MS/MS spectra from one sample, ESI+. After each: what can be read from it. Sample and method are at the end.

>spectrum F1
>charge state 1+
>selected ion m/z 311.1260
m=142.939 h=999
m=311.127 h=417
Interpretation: Tentative composition C17H20NaO4+. This ion alone may not settle the call. Much of the strong signal is not assigned to this ion. Retention time: 19.5 min.

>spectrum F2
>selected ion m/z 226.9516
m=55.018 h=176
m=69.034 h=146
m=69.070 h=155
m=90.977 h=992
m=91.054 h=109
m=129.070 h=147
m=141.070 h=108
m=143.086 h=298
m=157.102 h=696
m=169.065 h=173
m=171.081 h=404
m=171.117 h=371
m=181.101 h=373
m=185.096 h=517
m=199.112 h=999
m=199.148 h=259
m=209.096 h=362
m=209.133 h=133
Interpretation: Likely salt cluster ion: C3HO4F3Na3+. This scan alone may not settle the call. Retention time: 19.5 min.

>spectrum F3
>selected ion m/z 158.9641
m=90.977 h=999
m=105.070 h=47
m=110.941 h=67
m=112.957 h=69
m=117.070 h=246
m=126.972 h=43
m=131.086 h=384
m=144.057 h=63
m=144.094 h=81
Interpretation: Likely inorganic or metal-containing ion. Retention time: 19.5 min.

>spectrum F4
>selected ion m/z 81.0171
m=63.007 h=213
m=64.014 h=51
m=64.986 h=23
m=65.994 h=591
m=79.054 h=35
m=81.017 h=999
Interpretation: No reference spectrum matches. Formula: undetermined. Neutral losses: H2O to 63.007. Retention time: 19.5 min.

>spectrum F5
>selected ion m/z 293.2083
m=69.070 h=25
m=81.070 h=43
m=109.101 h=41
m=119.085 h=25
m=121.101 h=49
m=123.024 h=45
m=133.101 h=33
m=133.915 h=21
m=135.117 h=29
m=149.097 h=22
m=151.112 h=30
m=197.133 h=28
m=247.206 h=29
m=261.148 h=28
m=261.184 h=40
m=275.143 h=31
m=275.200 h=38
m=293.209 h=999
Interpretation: Tentative composition C16H30NaO3+. This ion alone may not settle the call. Retention time: 19.5 min.

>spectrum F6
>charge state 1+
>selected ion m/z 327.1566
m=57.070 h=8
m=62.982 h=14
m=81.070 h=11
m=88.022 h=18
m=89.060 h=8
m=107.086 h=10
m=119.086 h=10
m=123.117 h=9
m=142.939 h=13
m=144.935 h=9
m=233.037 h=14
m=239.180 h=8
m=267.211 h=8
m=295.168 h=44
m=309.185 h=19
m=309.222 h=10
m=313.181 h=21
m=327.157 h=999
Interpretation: Fragments: 123.117 C9H15+, 119.086 C9H11+, 107.086 C8H11+, 81.070 C6H9+, 57.070 C4H9+. Ion C18H24NaO4+, likely [M+Na]+ of C18H24O4; structure open. Retention time: 19.6 min.

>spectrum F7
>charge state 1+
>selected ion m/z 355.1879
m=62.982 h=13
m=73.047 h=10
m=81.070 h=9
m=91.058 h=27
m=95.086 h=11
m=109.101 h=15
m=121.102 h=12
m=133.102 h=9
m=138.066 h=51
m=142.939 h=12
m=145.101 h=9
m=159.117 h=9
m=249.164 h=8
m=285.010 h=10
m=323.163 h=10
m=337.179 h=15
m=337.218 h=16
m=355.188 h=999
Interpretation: Fragments: 337.179 C20H26NaO3+, 109.101 C8H13+. Tentative composition C20H28NaO4+. Retention time: 19.6 min.

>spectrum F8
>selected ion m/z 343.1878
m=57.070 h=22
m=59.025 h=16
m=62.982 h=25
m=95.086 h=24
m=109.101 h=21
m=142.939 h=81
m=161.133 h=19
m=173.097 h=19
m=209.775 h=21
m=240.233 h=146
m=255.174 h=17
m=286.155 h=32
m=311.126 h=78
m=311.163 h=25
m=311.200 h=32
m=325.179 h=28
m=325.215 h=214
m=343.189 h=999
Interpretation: Tentative composition C19H28NaO4+. This ion alone may not settle the call. Retention time: 19.6 min.

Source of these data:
Acquired on: Q Exactive HF
This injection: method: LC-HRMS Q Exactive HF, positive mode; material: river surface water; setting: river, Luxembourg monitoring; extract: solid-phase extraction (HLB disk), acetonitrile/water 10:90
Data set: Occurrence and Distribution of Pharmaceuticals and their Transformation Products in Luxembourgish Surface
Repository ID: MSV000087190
